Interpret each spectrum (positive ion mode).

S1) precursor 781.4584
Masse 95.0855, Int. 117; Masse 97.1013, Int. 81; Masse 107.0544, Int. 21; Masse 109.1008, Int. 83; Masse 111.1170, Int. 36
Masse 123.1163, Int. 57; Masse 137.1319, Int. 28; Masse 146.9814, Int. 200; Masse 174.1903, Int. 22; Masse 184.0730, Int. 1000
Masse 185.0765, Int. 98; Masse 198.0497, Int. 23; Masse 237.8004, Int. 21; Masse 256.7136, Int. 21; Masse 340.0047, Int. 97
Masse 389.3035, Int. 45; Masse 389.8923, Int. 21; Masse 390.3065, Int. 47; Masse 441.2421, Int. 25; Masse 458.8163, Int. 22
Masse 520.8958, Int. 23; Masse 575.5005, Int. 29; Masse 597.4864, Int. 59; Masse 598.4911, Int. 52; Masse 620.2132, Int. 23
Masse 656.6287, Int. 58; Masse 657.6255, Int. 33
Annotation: Small ions: 123.1163 C9H15+, 109.1008 C8H13+, 97.1013 C7H13+, 95.0855 C7H11+. tR 62.3 min.

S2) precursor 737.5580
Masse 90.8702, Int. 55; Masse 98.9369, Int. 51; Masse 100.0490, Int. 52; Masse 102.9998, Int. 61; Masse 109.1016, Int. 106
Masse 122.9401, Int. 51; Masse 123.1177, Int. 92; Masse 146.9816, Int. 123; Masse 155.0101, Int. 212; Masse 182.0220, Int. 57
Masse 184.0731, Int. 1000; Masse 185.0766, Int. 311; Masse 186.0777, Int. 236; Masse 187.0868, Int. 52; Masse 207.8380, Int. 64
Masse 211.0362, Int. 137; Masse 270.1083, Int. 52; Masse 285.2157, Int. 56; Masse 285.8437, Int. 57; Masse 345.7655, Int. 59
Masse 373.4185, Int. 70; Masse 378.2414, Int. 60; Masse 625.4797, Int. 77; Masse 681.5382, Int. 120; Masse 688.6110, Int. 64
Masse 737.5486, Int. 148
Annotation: Probably SM 37:5;O2, C42H77N2O6P, as [M+H]+. tR 61.9 min.
Peak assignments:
109.1016: C8H13+
123.1177: C9H15+
155.0101: C3H8O5P+
182.0220: C4H9NO5P+
184.0731: C5H15NO4P+
187.0868: C11H11N2O+
211.0362: C6H12O6P+
270.1083: C9H21NO6P+
285.2157: C15H29N2O3+

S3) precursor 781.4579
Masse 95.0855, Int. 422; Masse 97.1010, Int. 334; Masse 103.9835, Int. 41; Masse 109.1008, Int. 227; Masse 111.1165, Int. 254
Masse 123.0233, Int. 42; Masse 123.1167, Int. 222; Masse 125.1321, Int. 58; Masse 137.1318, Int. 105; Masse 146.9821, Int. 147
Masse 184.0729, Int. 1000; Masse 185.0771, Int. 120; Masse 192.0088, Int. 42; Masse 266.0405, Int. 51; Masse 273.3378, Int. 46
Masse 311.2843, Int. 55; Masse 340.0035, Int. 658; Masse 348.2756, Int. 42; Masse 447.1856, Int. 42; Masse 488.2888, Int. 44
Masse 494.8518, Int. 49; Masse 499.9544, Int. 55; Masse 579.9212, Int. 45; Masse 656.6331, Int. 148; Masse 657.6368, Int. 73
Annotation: Small ions: 137.1318 C10H17+, 125.1321 C9H17+, 123.1167 C9H15+, 111.1165 C8H15+, 109.1008 C8H13+, 97.1010 C7H13+, 95.0855 C7H11+. tR 61.2 min.

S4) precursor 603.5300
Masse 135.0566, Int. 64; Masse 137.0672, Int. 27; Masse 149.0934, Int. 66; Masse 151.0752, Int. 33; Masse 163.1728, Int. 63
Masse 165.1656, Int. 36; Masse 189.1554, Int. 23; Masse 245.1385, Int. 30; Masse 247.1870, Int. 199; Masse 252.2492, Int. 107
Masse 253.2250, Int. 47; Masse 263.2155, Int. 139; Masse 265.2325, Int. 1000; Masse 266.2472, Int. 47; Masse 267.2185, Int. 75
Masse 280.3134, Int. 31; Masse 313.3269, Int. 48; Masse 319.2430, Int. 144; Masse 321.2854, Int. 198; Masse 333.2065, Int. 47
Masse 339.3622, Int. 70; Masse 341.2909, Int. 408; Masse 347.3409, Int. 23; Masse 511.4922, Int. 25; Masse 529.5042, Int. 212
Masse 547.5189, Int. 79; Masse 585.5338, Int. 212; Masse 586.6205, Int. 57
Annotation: The ion is C39H71O4+. This scan alone may not settle the call. Some main peaks are unassigned, so the spectrum may be mixed. tR 61.2 min.

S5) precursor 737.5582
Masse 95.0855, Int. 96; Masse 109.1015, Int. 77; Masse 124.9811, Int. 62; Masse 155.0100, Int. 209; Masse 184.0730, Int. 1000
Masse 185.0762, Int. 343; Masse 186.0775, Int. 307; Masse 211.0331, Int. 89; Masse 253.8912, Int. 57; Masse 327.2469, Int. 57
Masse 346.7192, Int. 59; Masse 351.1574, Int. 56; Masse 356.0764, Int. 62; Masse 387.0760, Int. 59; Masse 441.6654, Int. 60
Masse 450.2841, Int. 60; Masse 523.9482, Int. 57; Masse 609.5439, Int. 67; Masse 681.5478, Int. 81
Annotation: Probably SM 37:5;O2, C42H77N2O6P, as [M+H]+. tR 58.9 min.
Peak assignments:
95.0855: C7H11+
109.1015: C8H13+
155.0100: C3H8O5P+
184.0730: C5H15NO4P+

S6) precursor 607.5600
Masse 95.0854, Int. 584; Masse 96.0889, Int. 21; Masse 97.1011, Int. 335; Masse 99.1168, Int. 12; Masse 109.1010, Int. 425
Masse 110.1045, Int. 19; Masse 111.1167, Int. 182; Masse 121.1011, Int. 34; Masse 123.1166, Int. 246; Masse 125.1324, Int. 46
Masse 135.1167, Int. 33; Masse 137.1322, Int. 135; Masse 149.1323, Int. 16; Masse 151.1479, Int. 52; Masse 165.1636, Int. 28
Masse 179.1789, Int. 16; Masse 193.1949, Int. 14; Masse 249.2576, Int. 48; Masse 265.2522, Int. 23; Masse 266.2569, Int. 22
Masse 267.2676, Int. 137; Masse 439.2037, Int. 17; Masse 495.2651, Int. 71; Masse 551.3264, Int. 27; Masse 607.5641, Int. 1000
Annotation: Small ions: 151.1479 C11H19+, 137.1322 C10H17+, 135.1167 C10H15+, 125.1324 C9H17+, 123.1166 C9H15+, 121.1011 C9H13+, 111.1167 C8H15+, 109.1010 C8H13+, 97.1011 C7H13+, 95.0854 C7H11+. tR 60.1 min.

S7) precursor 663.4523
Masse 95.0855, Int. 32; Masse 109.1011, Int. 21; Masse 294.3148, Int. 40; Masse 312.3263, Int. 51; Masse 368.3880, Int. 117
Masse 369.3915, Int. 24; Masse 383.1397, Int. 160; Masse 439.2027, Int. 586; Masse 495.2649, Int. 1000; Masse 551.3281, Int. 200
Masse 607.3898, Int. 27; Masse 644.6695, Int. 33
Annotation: Likely Tris(2,4-di-tert-butylphenyl)phosphate, CC(C)(C)c1ccc(OP(=O)(Oc2ccc(C(C)(C)C)cc2C(C)(C)C)Oc2ccc(C(C)(C)C)cc2C(C)(C)C)c(C(C)(C)C)c1 or a close isomer (C42H63O4P, [M+H]+). Likely class: Organic phosphoric acids and derivatives. tR 61.4 min.
Possible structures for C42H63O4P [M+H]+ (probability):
Tris(2,4-di-tert-butylphenyl)phosphate, CC(C)(C)c1ccc(OP(=O)(Oc2ccc(C(C)(C)C)cc2C(C)(C)C)Oc2ccc(C(C)(C)C)cc2C(C)(C)C)c(C(C)(C)C)c1 (0.42)
tris(3,5-ditert-butylphenyl) phosphate, CC(C)(C)c1cc(OP(=O)(Oc2cc(C(C)(C)C)cc(C(C)(C)C)c2)Oc2cc(C(C)(C)C)cc(C(C)(C)C)c2)cc(C(C)(C)C)c1 (0.03)
none of these (0.55)
Peak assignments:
383.1397: C22H24O4P+
439.2027: C26H32O4P+
495.2649: C30H40O4P+
551.3281: C34H48O4P+

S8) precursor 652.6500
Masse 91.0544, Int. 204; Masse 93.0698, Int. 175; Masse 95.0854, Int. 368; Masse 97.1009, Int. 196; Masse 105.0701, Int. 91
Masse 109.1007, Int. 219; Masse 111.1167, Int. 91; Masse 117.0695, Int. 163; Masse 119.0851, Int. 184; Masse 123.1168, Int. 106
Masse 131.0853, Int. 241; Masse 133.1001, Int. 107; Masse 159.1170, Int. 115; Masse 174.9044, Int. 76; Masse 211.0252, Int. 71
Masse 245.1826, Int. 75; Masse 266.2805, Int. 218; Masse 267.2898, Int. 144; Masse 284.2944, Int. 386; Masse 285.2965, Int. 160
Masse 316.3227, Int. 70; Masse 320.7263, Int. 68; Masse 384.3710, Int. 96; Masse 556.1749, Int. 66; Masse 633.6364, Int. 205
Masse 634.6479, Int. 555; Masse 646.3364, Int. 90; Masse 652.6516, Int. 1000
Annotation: Small ions: 159.1170 C12H15+, 131.0853 C10H11+, 123.1168 C9H15+, 119.0851 C9H11+, 117.0695 C9H9+, 111.1167 C8H15+, 109.1007 C8H13+, 105.0701 C8H9+, 97.1009 C7H13+, 95.0854 C7H11+, 93.0698 C7H9+, 91.0544 C7H7+. Often a marker: 91.0544 (benzyl or tropylium); isomers are possible. tR 60.9 min.

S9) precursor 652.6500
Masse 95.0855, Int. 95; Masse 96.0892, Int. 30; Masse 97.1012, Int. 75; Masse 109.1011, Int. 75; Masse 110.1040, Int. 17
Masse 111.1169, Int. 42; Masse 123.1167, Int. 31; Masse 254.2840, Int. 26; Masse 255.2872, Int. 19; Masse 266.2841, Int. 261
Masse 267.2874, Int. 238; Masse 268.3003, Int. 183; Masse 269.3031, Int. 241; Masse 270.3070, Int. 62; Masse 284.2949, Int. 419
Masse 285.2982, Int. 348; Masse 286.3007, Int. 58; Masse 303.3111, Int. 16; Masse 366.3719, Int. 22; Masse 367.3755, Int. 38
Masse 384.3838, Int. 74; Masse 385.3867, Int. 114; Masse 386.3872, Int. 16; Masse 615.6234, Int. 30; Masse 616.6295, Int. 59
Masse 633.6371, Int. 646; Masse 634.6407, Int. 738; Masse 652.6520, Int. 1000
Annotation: Best ion formula, uncertain: C42H84NO3+. The selected precursor is its M+2 isotope peak. tR 58.5 min.

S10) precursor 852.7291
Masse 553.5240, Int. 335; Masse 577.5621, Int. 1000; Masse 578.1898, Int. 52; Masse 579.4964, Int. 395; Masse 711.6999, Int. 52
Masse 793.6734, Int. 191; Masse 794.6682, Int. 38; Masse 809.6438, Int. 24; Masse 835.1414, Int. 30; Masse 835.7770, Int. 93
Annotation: Best ion formula, uncertain: C51H98NO8+. This scan alone may not settle the call. tR 61.7 min.

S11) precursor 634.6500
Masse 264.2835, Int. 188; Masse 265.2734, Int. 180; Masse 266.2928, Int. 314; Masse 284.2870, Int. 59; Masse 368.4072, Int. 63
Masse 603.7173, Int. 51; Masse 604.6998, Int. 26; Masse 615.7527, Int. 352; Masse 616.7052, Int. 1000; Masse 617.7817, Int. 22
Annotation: The ion is C42H84NO2+. This scan alone may not settle the call. Some main peaks are unassigned, so the spectrum may be mixed. tR 60.7 min.

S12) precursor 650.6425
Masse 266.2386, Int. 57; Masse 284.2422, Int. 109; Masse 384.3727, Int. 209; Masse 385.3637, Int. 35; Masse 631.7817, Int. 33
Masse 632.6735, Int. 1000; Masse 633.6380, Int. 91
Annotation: Best ion formula, uncertain: C42H84NO3+. This scan alone may not settle the call. tR 60.6 min.

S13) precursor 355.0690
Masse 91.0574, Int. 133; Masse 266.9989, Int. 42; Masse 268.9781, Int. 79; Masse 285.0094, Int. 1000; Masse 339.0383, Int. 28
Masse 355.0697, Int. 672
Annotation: Likely siloxane background ion. tR 62.5 min.

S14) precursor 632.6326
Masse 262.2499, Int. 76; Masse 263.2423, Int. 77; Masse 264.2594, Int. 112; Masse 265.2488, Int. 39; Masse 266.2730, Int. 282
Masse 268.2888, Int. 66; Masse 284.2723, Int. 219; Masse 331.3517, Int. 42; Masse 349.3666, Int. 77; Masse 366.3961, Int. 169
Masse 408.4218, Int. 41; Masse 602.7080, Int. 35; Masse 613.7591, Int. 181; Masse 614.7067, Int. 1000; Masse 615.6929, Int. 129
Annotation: The ion is C42H82NO2+. This scan alone may not settle the call. tR 58.4 min.

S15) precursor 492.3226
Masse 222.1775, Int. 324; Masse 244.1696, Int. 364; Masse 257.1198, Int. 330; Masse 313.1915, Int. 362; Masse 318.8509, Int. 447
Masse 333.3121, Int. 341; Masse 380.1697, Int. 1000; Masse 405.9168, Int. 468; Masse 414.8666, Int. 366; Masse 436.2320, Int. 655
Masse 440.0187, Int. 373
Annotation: Best ion formula, uncertain: C28H47NO4P+. Another ion of the same compound would help confirm this. tR 62.3 min.

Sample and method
Source: Homo sapiens
Instrument: LTQ Orbitrap Velos
Preparation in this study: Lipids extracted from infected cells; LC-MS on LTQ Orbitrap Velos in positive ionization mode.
Dose: MOI 5
Time: 36 h post-infection
Method: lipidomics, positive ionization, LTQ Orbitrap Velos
Strain: 2B4
Treatment: icSARS-CoV infection
Material: cells
Data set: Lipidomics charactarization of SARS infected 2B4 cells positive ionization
Keywords: proteomics
